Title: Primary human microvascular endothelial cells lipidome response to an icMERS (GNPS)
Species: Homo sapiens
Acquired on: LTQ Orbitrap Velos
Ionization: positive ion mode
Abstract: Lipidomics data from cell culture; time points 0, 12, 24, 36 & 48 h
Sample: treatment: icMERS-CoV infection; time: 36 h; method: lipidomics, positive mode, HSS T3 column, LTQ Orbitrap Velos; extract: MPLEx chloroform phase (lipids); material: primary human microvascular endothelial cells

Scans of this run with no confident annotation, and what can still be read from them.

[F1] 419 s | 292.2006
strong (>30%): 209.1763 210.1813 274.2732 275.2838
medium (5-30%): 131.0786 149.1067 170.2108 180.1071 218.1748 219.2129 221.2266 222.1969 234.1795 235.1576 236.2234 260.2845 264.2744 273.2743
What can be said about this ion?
Ion formula C16H26N3O2+; adduct and structure open. A better scan would help confirm this.

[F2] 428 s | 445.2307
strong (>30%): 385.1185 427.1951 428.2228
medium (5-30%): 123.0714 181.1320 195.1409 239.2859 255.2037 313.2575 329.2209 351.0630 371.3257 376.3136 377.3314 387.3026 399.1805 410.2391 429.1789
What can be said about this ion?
Ion formula probably C24H33N2O6+.

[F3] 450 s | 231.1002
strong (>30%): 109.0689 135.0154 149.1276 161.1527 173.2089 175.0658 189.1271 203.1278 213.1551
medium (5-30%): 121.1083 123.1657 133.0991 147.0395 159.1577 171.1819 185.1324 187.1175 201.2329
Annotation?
Ion formula C14H15O3+; adduct and structure open. A better scan would help confirm this. Much of the strong signal is not assigned to this ion.

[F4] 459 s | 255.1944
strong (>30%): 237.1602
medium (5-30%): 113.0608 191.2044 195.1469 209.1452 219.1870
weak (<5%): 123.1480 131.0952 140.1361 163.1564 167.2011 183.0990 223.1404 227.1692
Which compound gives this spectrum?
Ion formula C15H27O3+; adduct and structure open. A better scan would help confirm this. Much of the strong signal is not assigned to this ion.

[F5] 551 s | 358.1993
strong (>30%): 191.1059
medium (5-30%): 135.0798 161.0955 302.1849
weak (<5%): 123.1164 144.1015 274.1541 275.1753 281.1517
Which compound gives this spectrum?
[M+NH4]+ of C21H24O4, probably Bisphenol A diglycidyl ether, CC(C)(c1ccc(OCC2CO2)cc1)c1ccc(OCC2CO2)cc1.
Assigned peaks: 135.0798: C9H11O+; 161.0955: C11H13O+; 191.1059: C12H15O2+ (piece *C(C)(C)c1ccc(OCC2CO2)cc1)
Structure candidates for C21H24O4 [M+NH4]+, most likely first: Bisphenol A diglycidyl ether, CC(C)(c1ccc(OCC2CO2)cc1)c1ccc(OCC2CO2)cc1 0.86; CC(C)(c1ccc(OCC2CO2)cc1)c1ccc(OC2COC2)cc1 0.03; something else 0.11

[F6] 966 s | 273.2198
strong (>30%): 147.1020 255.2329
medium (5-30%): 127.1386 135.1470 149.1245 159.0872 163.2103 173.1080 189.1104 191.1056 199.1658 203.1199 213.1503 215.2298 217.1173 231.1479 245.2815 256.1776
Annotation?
Ion formula C19H29O+; adduct and structure open. A better scan would help confirm this. Much of the strong signal is not assigned to this ion.

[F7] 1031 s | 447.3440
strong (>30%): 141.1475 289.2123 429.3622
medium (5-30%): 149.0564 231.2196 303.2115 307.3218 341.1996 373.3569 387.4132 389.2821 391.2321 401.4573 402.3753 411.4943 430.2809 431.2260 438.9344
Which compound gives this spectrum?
Ion formula C28H47O4+; adduct and structure open. A better scan would help confirm this. Much of the strong signal is not assigned to this ion.

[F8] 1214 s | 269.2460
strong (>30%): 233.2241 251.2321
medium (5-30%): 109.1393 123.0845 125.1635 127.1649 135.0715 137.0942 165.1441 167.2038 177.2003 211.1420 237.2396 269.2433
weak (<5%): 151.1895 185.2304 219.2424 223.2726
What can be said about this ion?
C17H33O2+; most likely C17H32O2 as [M+H]+. No structure assigned.

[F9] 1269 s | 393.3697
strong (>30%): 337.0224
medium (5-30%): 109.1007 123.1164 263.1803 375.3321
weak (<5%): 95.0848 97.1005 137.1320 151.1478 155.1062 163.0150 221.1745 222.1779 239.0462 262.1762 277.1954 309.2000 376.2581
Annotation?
Fragments with one fitting formula: 123.1164 C9H15+, 109.1007 C8H13+. No confident formula. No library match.

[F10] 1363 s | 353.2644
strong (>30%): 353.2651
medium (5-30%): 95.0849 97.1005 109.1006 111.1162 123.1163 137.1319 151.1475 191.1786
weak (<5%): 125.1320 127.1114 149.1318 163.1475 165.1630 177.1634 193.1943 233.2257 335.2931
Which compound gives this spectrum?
Fragments with one fitting formula: 151.1475 C11H19+, 149.1318 C11H17+, 137.1319 C10H17+, 127.1114 C8H15O+, 125.1320 C9H17+, 123.1163 C9H15+, 111.1162 C8H15+, 109.1006 C8H13+, 97.1005 C7H13+, 95.0849 C7H11+. Candidate ion formulas, none certain: C19H38NaO4+ 0.09. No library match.

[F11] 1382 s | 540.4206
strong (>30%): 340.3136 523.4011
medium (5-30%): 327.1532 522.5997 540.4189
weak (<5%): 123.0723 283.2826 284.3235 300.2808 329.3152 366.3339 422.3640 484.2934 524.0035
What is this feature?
Ion formula C31H58NO6+; adduct and structure open. A better scan would help confirm this. Much of the strong signal is not assigned to this ion.

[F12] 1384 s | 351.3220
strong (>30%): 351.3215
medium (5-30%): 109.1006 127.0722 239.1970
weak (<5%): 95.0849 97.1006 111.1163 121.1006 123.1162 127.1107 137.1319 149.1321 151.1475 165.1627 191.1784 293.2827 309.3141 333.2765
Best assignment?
Fragments with one fitting formula: 151.1475 C11H19+, 149.1321 C11H17+, 137.1319 C10H17+, 123.1162 C9H15+, 109.1006 C8H13+, 97.1006 C7H13+, 95.0849 C7H11+. Candidate ion formulas, none certain: C21H44NaO2+ 0.10. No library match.

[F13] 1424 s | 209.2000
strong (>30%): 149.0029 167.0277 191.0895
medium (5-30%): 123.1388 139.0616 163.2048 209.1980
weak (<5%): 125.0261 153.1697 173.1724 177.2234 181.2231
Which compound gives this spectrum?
Ion formula C13H25N2+; adduct and structure open. A better scan would help confirm this. Much of the strong signal is not assigned to this ion.

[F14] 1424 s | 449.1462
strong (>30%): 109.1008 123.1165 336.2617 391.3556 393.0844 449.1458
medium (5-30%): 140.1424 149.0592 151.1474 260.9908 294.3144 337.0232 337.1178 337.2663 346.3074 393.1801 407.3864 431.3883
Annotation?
Neutral losses: C4H8 to 393.0844. Fragments with one fitting formula: 151.1474 C11H19+, 140.1424 C9H18N+, 123.1165 C9H15+, 109.1008 C8H13+. No confident formula. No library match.

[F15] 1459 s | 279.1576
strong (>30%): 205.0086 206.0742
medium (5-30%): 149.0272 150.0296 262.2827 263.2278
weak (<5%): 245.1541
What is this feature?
Ion formula C16H23O4+; adduct and structure open. A better scan would help confirm this. Much of the strong signal is not assigned to this ion.

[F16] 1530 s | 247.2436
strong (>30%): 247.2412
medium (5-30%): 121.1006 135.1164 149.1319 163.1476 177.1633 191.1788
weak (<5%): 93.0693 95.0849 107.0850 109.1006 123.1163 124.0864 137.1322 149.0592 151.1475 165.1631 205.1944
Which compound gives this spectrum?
Fragments with one fitting formula: 137.1322 C10H17+, 135.1164 C10H15+. No confident formula. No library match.

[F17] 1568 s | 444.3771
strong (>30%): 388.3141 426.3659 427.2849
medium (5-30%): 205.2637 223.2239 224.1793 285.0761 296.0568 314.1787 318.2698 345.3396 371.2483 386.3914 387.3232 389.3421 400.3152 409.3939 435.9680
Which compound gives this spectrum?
Ion formula probably C24H50N3O4+.

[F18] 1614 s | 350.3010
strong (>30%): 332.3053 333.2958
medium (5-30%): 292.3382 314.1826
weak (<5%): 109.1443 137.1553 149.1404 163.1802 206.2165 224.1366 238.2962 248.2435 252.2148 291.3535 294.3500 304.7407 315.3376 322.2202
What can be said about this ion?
Ion formula probably C20H41NNaO2+. This ion alone may not settle the call.

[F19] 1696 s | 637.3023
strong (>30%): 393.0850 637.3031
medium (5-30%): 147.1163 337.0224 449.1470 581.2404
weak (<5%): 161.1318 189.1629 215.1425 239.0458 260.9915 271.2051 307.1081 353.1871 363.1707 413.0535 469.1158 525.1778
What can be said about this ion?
Ion formula probably C33H51O8P2+.
Assigned peaks: 147.1163: C11H15+; 260.9915: C5H11O8P2+; 307.1081: C16H20O4P+; 337.0224: C11H15O8P2+; 363.1707: C20H28O4P+; 393.0850: C15H23O8P2+; 413.0535: C17H19O8P2+; 449.1470: C19H31O8P2+; 469.1158: C21H27O8P2+; 525.1778: C25H35O8P2+; 581.2404: C29H43O8P2+; 637.3031: C33H51O8P2+ precursor
Structure candidates for C33H50O8P2 [M+H]+, most likely first: CC(C)(C)c1ccc(OP2(=O)OCC3(CO2)COP(=O)(Oc2ccc(C(C)(C)C)cc2C(C)(C)C)OC3)c(C(C)(C)C)c1 0.41; something else 0.59

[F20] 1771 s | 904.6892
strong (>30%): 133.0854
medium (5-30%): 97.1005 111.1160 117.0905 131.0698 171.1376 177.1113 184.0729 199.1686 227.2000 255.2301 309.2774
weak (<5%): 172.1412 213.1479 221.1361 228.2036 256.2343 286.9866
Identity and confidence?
Tentatively CCCCCCCCCCCCCCCCCCOCCOCCOCCOCCOCCOCCOCCOCCOCCOCCOCCOCCOCCOCCO or a related isomer (C46H94O15, [M+NH4]+).
Assigned peaks: 97.1005: C7H13+; 111.1160: C8H15+; 117.0905: C6H13O2+; 131.0698: C6H11O3+; 133.0854: C6H13O3+; 171.1376: C10H19O2+; 177.1113: C8H17O4+; 199.1686: C12H23O2+; 213.1479: C12H21O3+; 227.2000: C14H27O2+; 255.2301: C16H31O2+; 309.2774: C20H37O2+
Structure candidates for C46H94O15 [M+NH4]+, most likely first: CCCCCCCCCCCCCCCCCCOCCOCCOCCOCCOCCOCCOCCOCCOCCOCCOCCOCCOCCOCCO 0.56; something else 0.44

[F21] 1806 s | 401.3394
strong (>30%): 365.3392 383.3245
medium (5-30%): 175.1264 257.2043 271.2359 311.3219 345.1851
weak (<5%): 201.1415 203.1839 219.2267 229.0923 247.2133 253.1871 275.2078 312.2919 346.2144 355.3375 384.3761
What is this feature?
C27H45O2+; most likely C27H44O2 as [M+H]+. No structure assigned.

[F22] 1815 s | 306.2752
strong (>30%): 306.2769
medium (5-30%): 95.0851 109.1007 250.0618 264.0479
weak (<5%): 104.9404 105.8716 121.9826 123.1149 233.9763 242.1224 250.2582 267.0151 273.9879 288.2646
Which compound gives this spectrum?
Neutral losses: H2O to 288.2646. Fragments with one fitting formula: 95.0851 C7H11+. No confident formula. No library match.

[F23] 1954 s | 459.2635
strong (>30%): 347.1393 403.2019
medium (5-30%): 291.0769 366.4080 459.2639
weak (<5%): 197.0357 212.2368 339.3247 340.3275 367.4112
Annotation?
Ion formula probably C27H40O4P+.
Assigned peaks: 291.0769: C15H16O4P+; 347.1393: C19H24O4P+; 403.2019: C23H32O4P+; 459.2639: C27H40O4P+ precursor

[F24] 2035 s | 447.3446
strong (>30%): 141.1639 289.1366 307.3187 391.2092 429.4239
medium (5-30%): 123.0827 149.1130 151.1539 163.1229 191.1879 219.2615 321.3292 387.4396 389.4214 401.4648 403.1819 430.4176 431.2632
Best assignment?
Ion formula probably C28H47O4+. Much of the strong signal is not assigned to this ion.

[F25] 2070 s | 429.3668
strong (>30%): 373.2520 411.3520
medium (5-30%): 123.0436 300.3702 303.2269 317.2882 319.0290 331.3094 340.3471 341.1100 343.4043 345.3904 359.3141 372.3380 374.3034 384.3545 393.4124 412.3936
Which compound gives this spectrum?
Ion formula probably C27H50NaO2+. This ion alone may not settle the call.
